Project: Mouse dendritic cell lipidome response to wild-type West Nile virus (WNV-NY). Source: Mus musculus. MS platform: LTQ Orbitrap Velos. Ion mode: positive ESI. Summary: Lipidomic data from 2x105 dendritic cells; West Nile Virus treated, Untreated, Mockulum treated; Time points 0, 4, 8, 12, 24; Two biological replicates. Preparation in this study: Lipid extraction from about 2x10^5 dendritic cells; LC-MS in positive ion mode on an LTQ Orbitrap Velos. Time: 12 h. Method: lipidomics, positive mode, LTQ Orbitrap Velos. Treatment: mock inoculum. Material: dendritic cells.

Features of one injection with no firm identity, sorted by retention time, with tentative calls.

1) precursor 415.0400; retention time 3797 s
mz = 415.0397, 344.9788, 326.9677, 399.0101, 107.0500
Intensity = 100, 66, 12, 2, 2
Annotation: Reads as inorganic or metal-containing ion. A better scan would help confirm this. Estimated probability 0.78.

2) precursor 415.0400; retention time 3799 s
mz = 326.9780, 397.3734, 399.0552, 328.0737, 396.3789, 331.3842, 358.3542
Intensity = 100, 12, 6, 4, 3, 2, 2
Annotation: Reads as inorganic or metal-containing ion. A better scan would help confirm this. Estimated probability 0.78.

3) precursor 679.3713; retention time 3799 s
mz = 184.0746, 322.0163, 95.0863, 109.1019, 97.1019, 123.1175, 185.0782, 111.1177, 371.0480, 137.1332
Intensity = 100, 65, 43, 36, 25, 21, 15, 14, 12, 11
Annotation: By mass alone: 137.1332 C10H17+, 123.1175 C9H15+, 111.1177 C8H15+, 109.1019 C8H13+, 97.1019 C7H13+, 95.0863 C7H11+.

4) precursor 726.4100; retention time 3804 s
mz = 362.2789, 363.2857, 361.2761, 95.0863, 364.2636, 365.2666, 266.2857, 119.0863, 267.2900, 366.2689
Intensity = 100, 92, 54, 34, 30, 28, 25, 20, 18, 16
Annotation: By mass alone: 119.0863 C9H11+, 95.0863 C7H11+.

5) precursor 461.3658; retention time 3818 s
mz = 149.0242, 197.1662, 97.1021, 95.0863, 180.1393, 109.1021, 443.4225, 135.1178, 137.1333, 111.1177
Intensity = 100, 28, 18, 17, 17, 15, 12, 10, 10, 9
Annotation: Tentative composition C29H49O4+. Estimated probability 0.61.
Possible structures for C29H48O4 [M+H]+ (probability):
- 1-O-decyl 2-O-undecyl benzene-1,2-dicarboxylate, CCCCCCCCCCCOC(=O)c1ccccc1C(=O)OCCCCCCCCCC: 13%
- 1-O-decyl 2-O-(9-methyldecyl) benzene-1,2-dicarboxylate, CCCCCCCCCCOC(=O)c1ccccc1C(=O)OCCCCCCCCC(C)C: 4%
- not listed: 83%
Assigned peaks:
- 149.0242: C8H5O3+
- 137.1333: C10H17+
- 135.1178: C10H15+
- 111.1177: C8H15+
- 109.1021: C8H13+
- 97.1021: C7H13+
- 95.0863: C7H11+

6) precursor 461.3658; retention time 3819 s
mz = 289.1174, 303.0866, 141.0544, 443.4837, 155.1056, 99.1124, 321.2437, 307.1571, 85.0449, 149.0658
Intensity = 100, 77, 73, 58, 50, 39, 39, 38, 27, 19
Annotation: Tentative composition C29H49O4+. A better scan would help confirm this. Some main peaks are unassigned, so the spectrum may be mixed.

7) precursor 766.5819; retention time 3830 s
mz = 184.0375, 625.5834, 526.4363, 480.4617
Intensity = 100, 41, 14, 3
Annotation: Tentative composition C44H81NO7P+. Estimated probability 0.54.
Assigned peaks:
- 184.0375: C4H11NO5P+

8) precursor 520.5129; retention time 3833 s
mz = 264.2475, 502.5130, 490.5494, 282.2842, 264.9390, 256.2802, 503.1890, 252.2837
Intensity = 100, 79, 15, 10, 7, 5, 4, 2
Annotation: Reads as inorganic or metal-containing ion. Estimated probability 0.80.

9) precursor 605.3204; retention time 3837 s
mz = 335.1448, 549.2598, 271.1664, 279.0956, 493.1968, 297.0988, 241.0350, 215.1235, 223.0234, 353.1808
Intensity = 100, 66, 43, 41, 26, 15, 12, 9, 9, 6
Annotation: Ion formula C33H51O6P2+; adduct and structure open. A better scan would help confirm this. Some main peaks are unassigned, so the spectrum may be mixed.

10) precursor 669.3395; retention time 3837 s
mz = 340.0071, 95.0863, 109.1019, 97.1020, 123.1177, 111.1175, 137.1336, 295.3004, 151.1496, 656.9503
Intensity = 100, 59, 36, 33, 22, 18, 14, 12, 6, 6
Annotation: By mass alone: 151.1496 C11H19+, 137.1336 C10H17+, 123.1177 C9H15+, 111.1175 C8H15+, 109.1019 C8H13+, 97.1020 C7H13+, 95.0863 C7H11+.

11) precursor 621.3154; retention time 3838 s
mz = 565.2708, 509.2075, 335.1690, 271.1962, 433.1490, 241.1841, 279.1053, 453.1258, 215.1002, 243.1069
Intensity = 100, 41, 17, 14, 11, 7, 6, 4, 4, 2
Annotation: Ion formula C33H51O7P2+; adduct and structure open. A better scan would help confirm this. Some main peaks are unassigned, so the spectrum may be mixed.

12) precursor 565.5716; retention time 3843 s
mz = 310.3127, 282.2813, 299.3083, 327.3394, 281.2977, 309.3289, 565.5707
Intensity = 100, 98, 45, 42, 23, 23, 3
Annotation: Likely N-[2-(hexadecanoylamino)ethyl]octadecanamide, CCCCCCCCCCCCCCCCCC(=O)NCCNC(=O)CCCCCCCCCCCCCCC or a close isomer (C36H72N2O2, [M+H]+). Class: Fatty Acyls. Estimated probability 0.73.
Possible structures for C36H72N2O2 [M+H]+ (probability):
- N-[2-(hexadecanoylamino)ethyl]octadecanamide, CCCCCCCCCCCCCCCCCC(=O)NCCNC(=O)CCCCCCCCCCCCCCC: 73%
- not listed: 27%
Assigned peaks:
- 565.5707: C36H73N2O2+ (precursor)
- 327.3394: C20H43N2O+
- 310.3127: C20H40NO+
- 309.3289: C20H41N2+
- 299.3083: C18H39N2O+
- 282.2813: C18H36NO+
- 281.2977: C18H37N2+

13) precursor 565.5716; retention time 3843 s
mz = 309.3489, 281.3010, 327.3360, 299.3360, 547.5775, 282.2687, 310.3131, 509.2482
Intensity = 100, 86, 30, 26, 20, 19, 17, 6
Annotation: Ion formula C36H73N2O2+; adduct and structure open. A better scan would help confirm this.

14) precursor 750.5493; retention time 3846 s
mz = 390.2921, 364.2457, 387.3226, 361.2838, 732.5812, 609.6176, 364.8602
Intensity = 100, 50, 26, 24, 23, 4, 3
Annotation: Ion formula C43H77NO7P+; adduct and structure open. A better scan would help confirm this.

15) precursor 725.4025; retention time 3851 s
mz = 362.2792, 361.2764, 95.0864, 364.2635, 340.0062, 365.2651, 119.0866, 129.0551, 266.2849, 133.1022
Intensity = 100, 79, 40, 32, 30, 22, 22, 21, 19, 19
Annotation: By mass alone: 133.1022 C10H13+, 119.0866 C9H11+, 95.0864 C7H11+.

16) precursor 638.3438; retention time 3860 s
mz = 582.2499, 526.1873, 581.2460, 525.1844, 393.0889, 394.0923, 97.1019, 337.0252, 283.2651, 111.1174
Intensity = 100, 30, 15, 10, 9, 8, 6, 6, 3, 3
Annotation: Tentative composition C33H54NO7P2+. Another ion of the same compound would help confirm this. Some main peaks are unassigned, so the spectrum may be mixed.

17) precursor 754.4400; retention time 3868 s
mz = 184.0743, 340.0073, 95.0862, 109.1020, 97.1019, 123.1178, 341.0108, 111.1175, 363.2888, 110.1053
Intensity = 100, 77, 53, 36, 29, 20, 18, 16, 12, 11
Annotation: Candidate ion formulas, none certain: C37H65NNaO13+, score 0.12. By mass alone: 123.1178 C9H15+, 111.1175 C8H15+, 109.1020 C8H13+, 97.1019 C7H13+, 95.0862 C7H11+.

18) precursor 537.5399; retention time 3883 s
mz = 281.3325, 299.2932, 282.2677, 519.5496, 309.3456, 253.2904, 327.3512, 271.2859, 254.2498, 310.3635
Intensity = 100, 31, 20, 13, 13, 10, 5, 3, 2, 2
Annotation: Ion formula C34H69N2O2+; adduct and structure open. A better scan would help confirm this. Some main peaks are unassigned, so the spectrum may be mixed.

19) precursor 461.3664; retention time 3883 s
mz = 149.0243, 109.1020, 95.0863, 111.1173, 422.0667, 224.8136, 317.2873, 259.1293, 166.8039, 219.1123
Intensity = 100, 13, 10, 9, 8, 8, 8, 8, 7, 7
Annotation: C29H49O4+; most likely C29H48O4 as [M+H]+. No structure assigned. Class: Benzene and substituted derivatives. Estimated probability 0.86.
Possible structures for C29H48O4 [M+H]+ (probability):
- 1-O-decyl 2-O-undecyl benzene-1,2-dicarboxylate, CCCCCCCCCCCOC(=O)c1ccccc1C(=O)OCCCCCCCCCC: 19%
- 2-henicosoxycarbonylbenzoic acid, CCCCCCCCCCCCCCCCCCCCCOC(=O)c1ccccc1C(=O)O: 7%
- 1-O-decyl 2-O-(9-methyldecyl) benzene-1,2-dicarboxylate, CCCCCCCCCCOC(=O)c1ccccc1C(=O)OCCCCCCCCC(C)C: 3%
- not listed: 71%
Assigned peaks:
- 317.2873: C22H37O+
- 149.0243: C8H5O3+
- 111.1173: C8H15+
- 109.1020: C8H13+
- 95.0863: C7H11+

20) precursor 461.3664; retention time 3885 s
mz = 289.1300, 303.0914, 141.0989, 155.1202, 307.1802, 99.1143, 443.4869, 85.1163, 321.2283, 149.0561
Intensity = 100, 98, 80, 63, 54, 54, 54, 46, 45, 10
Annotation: Ion formula C29H49O4+; adduct and structure open. A better scan would help confirm this. Some main peaks are unassigned, so the spectrum may be mixed.

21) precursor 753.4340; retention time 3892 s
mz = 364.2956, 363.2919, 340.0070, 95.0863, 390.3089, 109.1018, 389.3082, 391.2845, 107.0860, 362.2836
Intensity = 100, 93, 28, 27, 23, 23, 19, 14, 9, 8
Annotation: By mass alone: 109.1018 C8H13+, 107.0860 C8H11+, 95.0863 C7H11+.

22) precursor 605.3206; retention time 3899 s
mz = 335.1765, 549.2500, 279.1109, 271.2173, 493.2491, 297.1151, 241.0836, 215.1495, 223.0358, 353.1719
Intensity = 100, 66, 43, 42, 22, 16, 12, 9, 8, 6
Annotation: Ion formula C33H51O6P2+; adduct and structure open. A better scan would help confirm this.

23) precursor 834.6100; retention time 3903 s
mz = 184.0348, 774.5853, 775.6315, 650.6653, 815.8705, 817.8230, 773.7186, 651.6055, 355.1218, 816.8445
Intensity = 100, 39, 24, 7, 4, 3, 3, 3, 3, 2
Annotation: Tentative composition C48H85NO8P+.

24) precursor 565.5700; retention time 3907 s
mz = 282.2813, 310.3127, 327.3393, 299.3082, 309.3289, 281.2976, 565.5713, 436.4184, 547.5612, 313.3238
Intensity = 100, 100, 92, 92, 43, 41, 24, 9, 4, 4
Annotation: Likely N-[2-(hexadecanoylamino)ethyl]octadecanamide, CCCCCCCCCCCCCCCCCC(=O)NCCNC(=O)CCCCCCCCCCCCCCC or a close isomer (C36H72N2O2, [M+H]+). Class: Fatty Acyls. Estimated probability 0.73.
Possible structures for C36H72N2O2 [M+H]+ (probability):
- N-[2-(hexadecanoylamino)ethyl]octadecanamide, CCCCCCCCCCCCCCCCCC(=O)NCCNC(=O)CCCCCCCCCCCCCCC: 73%
- not listed: 27%
Assigned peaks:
- 565.5713: C36H73N2O2+ (precursor)
- 547.5612: C36H71N2O+ (loss of H2O)
- 436.4184: C28H54NO2+
- 327.3393: C20H43N2O+
- 310.3127: C20H40NO+
- 309.3289: C20H41N2+
- 299.3082: C18H39N2O+
- 282.2813: C18H36NO+
- 281.2976: C18H37N2+

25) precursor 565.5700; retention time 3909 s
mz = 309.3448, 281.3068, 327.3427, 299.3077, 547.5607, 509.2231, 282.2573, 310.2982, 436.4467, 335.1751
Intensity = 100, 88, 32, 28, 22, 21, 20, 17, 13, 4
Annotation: Ion formula C36H73N2O2+; adduct and structure open. A better scan would help confirm this.

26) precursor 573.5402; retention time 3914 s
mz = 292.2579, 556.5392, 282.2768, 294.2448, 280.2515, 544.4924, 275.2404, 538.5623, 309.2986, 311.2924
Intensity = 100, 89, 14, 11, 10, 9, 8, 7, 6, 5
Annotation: Ion formula C37H69N2O2+; adduct and structure open. A better scan would help confirm this.

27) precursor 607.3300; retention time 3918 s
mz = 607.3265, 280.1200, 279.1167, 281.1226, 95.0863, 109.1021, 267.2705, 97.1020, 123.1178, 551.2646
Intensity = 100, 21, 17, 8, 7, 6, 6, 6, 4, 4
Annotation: By mass alone: 123.1178 C9H15+, 109.1021 C8H13+, 97.1020 C7H13+, 95.0863 C7H11+.

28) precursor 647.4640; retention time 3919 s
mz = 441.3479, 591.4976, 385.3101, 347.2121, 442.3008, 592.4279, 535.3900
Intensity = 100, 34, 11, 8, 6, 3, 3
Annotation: Ion formula C42H64O3P+; adduct and structure open. A better scan would help confirm this.

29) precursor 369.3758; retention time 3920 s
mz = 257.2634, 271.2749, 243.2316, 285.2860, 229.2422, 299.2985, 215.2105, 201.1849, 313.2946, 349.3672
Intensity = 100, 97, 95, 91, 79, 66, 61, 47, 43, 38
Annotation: Tentative composition C24H49O2+. Some main peaks are unassigned, so the spectrum may be mixed.

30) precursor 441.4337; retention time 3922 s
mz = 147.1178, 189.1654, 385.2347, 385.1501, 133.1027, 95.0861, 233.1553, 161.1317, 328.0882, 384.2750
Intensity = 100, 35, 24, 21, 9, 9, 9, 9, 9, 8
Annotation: Candidate ion formulas, none certain: C28H57O3+, score 0.60. Top candidate: [M+H]+ of C28H56O3. If C28H57O3+: peaks explained: 189.1654 C14H21+, 147.1178 C11H15+, 133.1027 C10H13+, 95.0861 C7H11+.

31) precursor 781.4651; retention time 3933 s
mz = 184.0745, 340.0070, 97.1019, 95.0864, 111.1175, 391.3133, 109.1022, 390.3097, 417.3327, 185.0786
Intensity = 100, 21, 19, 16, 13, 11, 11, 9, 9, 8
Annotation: By mass alone: 111.1175 C8H15+, 109.1022 C8H13+, 97.1019 C7H13+, 95.0864 C7H11+.

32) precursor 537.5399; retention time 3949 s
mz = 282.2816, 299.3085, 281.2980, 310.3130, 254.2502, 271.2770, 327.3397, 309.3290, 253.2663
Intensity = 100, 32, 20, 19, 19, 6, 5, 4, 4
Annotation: C34H69N2O2+; most likely C34H68N2O2 as [M+H]+. No structure assigned. Class: Fatty Acyls. Estimated probability 0.99.
Possible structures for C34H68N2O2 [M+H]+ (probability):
- N-[2-(hexadecanoylamino)ethyl]hexadecanamide, CCCCCCCCCCCCCCCC(=O)NCCNC(=O)CCCCCCCCCCCCCCC: 30%
- CCCCCCCCCCCCCCCCCC(=O)NCCNC(=O)CCCCCCCCCCCCC (in silico): 4%
- not listed: 66%
Assigned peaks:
- 327.3397: C20H43N2O+
- 310.3130: C20H40NO+
- 309.3290: C20H41N2+
- 299.3085: C18H39N2O+
- 282.2816: C18H36NO+
- 281.2980: C18H37N2+
- 271.2770: C16H35N2O+
- 254.2502: C16H32NO+

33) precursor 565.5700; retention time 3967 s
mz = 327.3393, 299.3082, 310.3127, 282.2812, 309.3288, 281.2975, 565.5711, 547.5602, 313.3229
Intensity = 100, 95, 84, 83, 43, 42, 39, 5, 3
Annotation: Likely N-[2-(hexadecanoylamino)ethyl]octadecanamide, CCCCCCCCCCCCCCCCCC(=O)NCCNC(=O)CCCCCCCCCCCCCCC or a close isomer (C36H72N2O2, [M+H]+). Estimated probability 0.72.
Possible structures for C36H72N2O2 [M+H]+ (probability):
- N-[2-(hexadecanoylamino)ethyl]octadecanamide, CCCCCCCCCCCCCCCCCC(=O)NCCNC(=O)CCCCCCCCCCCCCCC: 72%
- not listed: 28%
Assigned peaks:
- 565.5711: C36H73N2O2+ (precursor)
- 547.5602: C36H71N2O+ (loss of H2O)
- 327.3393: C20H43N2O+
- 310.3127: C20H40NO+
- 309.3288: C20H41N2+
- 299.3082: C18H39N2O+
- 282.2812: C18H36NO+
- 281.2975: C18H37N2+

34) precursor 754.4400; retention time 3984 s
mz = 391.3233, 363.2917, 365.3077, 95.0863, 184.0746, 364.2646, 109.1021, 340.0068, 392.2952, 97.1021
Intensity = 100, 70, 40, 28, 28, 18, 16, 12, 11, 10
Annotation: Candidate ion formulas, none certain: C37H65NNaO13+, score 0.13. By mass alone: 109.1021 C8H13+, 97.1021 C7H13+, 95.0863 C7H11+.
